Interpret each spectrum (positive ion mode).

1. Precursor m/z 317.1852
120.0774 30
134.0978 33
180.1026 76 C10H14NO2+ (C8H11NO lost)
183.0993 62 C10H15O3+ (C8H10N2 lost)
194.1176 57 C11H16NO2+ (C7H9NO lost)
198.1262 41 C14H16N+ (C4H9NO3 lost)
199.0870 33
200.1298 36
201.1386 45 C13H17N2+ (C5H8O3 lost)
202.1185 34
213.1027 92 C13H13N2O+ (C5H12O2 lost)
214.1129 58
215.1182 173 C13H15N2O+ (C5H10O2 lost)
215.1547 91 C14H19N2+ (C4H6O3 lost)
226.1196 60
227.1212 56
228.1262 71
229.1322 59 C14H17N2O+ (C4H8O2 lost)
230.1399 43
241.1288 73
243.1480 999 C15H19N2O+ (C3H6O2 lost)
244.1516 231
245.1360 34
251.1186 33
257.1642 36
272.1623 30
317.1867 141 C18H25N2O3+ (precursor)
Best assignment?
[M+H]+ of C18H24N2O3; a weak lead is CCC1=C(C)C(=O)NC1=Cc1[nH]c(C)c(CCC(=O)OC)c1C or something close to it. Estimated probability 0.51. RT = 5.6 min.
Ranked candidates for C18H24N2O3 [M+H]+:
- CCC1=C(C)C(=O)NC1=Cc1[nH]c(C)c(CCC(=O)OC)c1C (0.17)
- CCC1=C(C)C(=O)NC1=Cc1[nH]c(C)c(C)c1CCC(=O)OC (0.07)
- none of these (0.76)

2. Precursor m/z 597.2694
194.1166 202 C11H16NO2+
253.1318 30
271.1078 32
279.1118 50
285.1230 94 C16H17N2O3+
297.1222 736
298.1260 155
299.1376 250
300.1396 27
311.1383 826
312.1432 132
313.1546 78 C18H21N2O3+
315.1695 85
478.2315 98
523.2339 31
524.2419 38 C33H34NO5+ (CH3N3O lost)
597.2696 999 C34H37N4O6+ (precursor)
Best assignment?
Ion C34H37N4O6+, likely [M+H]+ of C34H36N4O6; structure open. Class: Tetrapyrroles and derivatives. Estimated probability 0.90. RT = 5.8 min.
Ranked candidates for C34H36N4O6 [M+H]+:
- C=CC1=C(C)C(C=c2[nH]c(=Cc3[nH]c(C=C4NC(=O)C(C)=C4C=C)c(C)c3CCC(=O)O)c(CCC(=O)OC)c2C)=NC1=O (in silico) (0.05)
- C=CC1=C(C)C(C=c2[nH]c(=Cc3[nH]c(C=C4NC(=O)C(C)=C4C=C)c(C)c3CCC(=O)OC)c(CCC(=O)O)c2C)=NC1=O (in silico) (0.05)
- none of these (0.90)

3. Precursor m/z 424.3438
85.0271 771 C4H5O2+
95.0863 71 C7H11+
109.1022 131 C8H13+
123.0856 82
144.1011 284 C7H14NO2+
145.1005 121 C11H13+
161.1298 115
162.1033 54
175.1478 77 C13H19+
181.0259 55
184.0811 129
216.9832 73
253.1443 78 C14H21O4+ (C11H25N lost)
255.1647 105
263.2336 75 C18H31O+ (C7H15NO3 lost)
269.1259 71
270.1405 56
343.1952 60
345.2033 54
361.1983 63
424.3412 999 C25H46NO4+ (precursor)
Identity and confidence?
Ion formula probably C25H46NO4+. Estimated probability 0.90. RT = 6.5 min

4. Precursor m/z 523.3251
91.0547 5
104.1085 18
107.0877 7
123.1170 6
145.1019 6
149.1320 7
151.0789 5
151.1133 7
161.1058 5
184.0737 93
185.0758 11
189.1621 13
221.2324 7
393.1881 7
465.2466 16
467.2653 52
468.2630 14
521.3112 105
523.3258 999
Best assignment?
Precursor loses C4H8 to 467.2653. Fragments with one fitting formula: 151.1133 C10H15O+, 104.1085 C5H14NO+. RT = 8.3 min

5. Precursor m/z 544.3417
104.1069 119 C5H14NO+
125.0000 34
146.9819 109
184.0725 999 C5H15NO4P+
185.0767 51
258.1108 35
339.2880 107 C21H39O3+
485.2642 31
544.3364 31 C28H51NO7P+ (precursor)
Best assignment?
Probably LPC 20:4, C28H50NO7P, as [M+H]+. Estimated probability 0.87. RT = 6.7 min

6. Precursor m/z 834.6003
146.9807 303
184.0728 999 C5H15NO4P+
185.0741 59
629.5496 102 C41H73O4+
651.5329 275
652.5365 112
652.5961 32
653.5431 34
775.5262 174 C45H76O8P+ (C3H9N lost)
776.5311 65
777.5419 32
832.5880 33
834.6021 208 C48H85NO8P+ (precursor)
What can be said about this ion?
Probably PC 40:6, C48H84NO8P, as [M+H]+. A better scan would help confirm this. Estimated probability 0.87. RT = 8.2 min

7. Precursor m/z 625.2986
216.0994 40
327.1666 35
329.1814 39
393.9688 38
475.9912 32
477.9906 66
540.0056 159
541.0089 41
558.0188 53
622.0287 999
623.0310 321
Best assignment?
Composition C34H42N4NaO6+; not identified further. Another ion of the same compound would help confirm this. Much of the strong signal is not assigned to this ion. RT = 5.9 min

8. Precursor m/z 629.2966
104.1087 39
243.1137 47 C14H15N2O2+
255.1145 30
285.1223 182
286.1312 31
299.1401 63
313.1541 999
314.1580 238
317.1466 73
What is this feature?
Ion formula probably C35H41N4O7+. Class: Tetrapyrroles and derivatives. Estimated probability 0.69. RT = 6.1 min

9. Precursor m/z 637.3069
147.0478 50
147.1188 159
148.1190 36
163.0158 31
175.0179 37
184.0716 126
189.1665 34
227.0447 43 C10H12O4P+
239.0495 72
260.9836 43 C12H7O3P2+
295.1161 31
337.0239 329
338.0310 81
393.0895 517 C15H23O8P2+
394.0870 104
469.1175 99 C21H27O8P2+ (C12H24 lost)
525.1785 379 C25H35O8P2+ (C8H16 lost)
526.1729 128
527.1899 33
581.2457 999 C29H43O8P2+ (C4H8 lost)
582.2471 344
583.2453 133
635.4849 49
637.3113 122 C33H51O8P2+ (precursor)
Best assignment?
Ion formula probably C33H51O8P2+. Estimated probability 0.58. RT = 8.1 min.
Ranked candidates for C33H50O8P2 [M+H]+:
- CC(C)(C)c1ccc(OP2(=O)OCC3(CO2)COP(=O)(Oc2ccc(C(C)(C)C)cc2C(C)(C)C)OC3)c(C(C)(C)C)c1 (0.47)
- none of these (0.53)

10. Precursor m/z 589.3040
180.1022 522 C10H14NO2+
181.1056 59
297.1248 50
299.1397 999
300.1428 194
303.1704 111 C17H23N2O3+
304.1727 35
464.2195 130
465.2236 36
What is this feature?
[M+H]+ of C33H40N4O6; a weak lead is C=CC1=C(C)C(Cc2[nH]c(Cc3[nH]c(C=C4NC(=O)C(C)=C4CC)c(C)c3CCC(=O)O)c(CCC(=O)O)c2C)NC1=O or something close to it. Class: Tetrapyrroles and derivatives. Estimated probability 0.51. RT = 6.8 min

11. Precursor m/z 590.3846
104.1095 81
125.0040 96
145.1198 32
180.1025 151 C10H14NO2+
181.1096 33
184.0723 999 C5H15NO4P+
185.0753 111
240.1077 31
299.1370 209
301.1518 85
304.1711 36
343.1732 43
353.1963 43
371.2010 73 C19H32O5P+
371.2751 36
389.2239 76
478.3308 31
533.2665 34
590.3757 98 C30H57NO8P+ (precursor)
Best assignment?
Probably PC 22:2, C30H56NO8P, as [M+H]+. Estimated probability 0.73. RT = 7.0 min

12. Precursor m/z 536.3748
104.1068 148 C5H14NO+
184.0293 30
184.0738 999
185.0742 75
367.1938 31
478.3401 35
518.3636 33
536.3731 111 C27H55NO7P+ (precursor)
Identity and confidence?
Tentatively the lipid LPC 19:1 (C27H54NO7P, [M+H]+). Estimated probability 0.53. RT = 7.0 min

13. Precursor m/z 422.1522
201.0838 42
242.1089 75 C14H13FN3+ (C6H12O4S lost)
256.1245 86
257.1303 34
270.1397 999 C16H17FN3+ (C4H8O4S lost)
271.1442 188
282.1415 53
284.1542 213 C17H19FN3+ (C3H6O4S lost)
285.1589 48
342.1599 85
343.1642 37
344.1754 121 C19H23FN3O2+ (CH2O2S lost)
345.1790 33
422.1539 359 C20H25FN3O4S+ (precursor)
Which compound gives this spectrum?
[M+H]+ of C20H24FN3O4S; a weak lead is CC(C)c1nc(N(C)S(C)(=O)=O)nc(-c2ccc(F)cc2)c1C=CC1OCCO1 or something close to it. Estimated probability 0.52. RT = 5.9 min

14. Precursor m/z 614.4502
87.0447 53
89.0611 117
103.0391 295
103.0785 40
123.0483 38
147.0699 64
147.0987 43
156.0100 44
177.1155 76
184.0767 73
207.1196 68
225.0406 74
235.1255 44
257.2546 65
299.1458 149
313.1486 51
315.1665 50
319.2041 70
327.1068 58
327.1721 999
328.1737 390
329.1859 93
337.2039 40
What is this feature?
Fragments with one fitting formula: 89.0611 C4H9O2+, 87.0447 C4H7O2+. RT = 7.2 min

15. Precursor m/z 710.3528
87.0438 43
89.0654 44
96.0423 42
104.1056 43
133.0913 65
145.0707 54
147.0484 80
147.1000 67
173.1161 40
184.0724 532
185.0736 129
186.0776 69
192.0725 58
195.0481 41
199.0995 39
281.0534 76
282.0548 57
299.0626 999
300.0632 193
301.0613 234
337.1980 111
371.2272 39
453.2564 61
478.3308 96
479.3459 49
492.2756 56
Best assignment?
Reads as siloxane background ion. Estimated probability 0.95. RT = 7.4 min

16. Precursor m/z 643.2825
95.0796 79
119.0893 68
122.0562 47
165.0908 66 C10H13O2+
176.9913 249 C3H7NaO5P+
184.0708 59
189.1652 54 C14H21+
194.9974 104
203.0535 182
230.1115 88
264.9698 67 C5H7NaO9P+
265.0078 523
283.0178 999
284.0186 89
286.9917 105
299.1288 50 C18H19O4+
313.1626 59
357.0520 141 C9H19NaO11P+
361.2749 114
362.2783 59
401.2707 115 C25H37O4+
428.1914 88
461.2072 56 C23H35NaO6P+ (C6H14O6 lost)
463.2221 539 C23H37NaO6P+ (C6H12O6 lost)
464.2269 100
481.2288 142
482.2479 57
643.2864 506 C29H49NaO12P+ (precursor)
Which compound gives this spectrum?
Tentatively the lipid LPI 20:4 (C29H49O12P, [M+Na]+). Estimated probability 0.55. RT = 6.1 min

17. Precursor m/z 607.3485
194.1170 999 C11H16NO2+
195.1202 199
196.1233 31
299.1383 91
300.1431 65 C14H22NO6+
301.1538 197
302.1578 42
317.1852 78
318.1886 50
479.2363 57 C31H31N2O3+ (C3H16N2O3 lost)
480.2425 44 C28H34NO6+ (C6H13N3 lost)
Which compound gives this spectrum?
Ion C34H47N4O6+, likely [M+H]+ of C34H46N4O6; structure open. Class: Tetrapyrroles and derivatives. A better scan would help confirm this. Estimated probability 0.89. RT = 5.9 min

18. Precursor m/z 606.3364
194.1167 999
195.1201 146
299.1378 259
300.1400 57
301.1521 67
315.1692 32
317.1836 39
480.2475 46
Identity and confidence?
Ion C34H45N4O6+, likely [M+H]+ of C34H44N4O6; structure open. Class: Tetrapyrroles and derivatives. The selected precursor is its M+1 isotope peak. Estimated probability 0.90. RT = 5.8 min

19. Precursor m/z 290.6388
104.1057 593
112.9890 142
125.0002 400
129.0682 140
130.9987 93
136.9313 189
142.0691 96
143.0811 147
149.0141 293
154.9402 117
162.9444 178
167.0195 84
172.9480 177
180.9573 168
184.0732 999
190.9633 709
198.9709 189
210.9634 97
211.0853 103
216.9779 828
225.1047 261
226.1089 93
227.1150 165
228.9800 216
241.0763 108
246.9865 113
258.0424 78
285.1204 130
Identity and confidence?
No annotation. RT = 6.1 min

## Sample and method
Source: Homo sapiens
MS platform: maXis
Sample: material: plasma
Data set: S aureus infection biomarkers
Keywords: GNPS, Metabolomics, plasma, human
Repository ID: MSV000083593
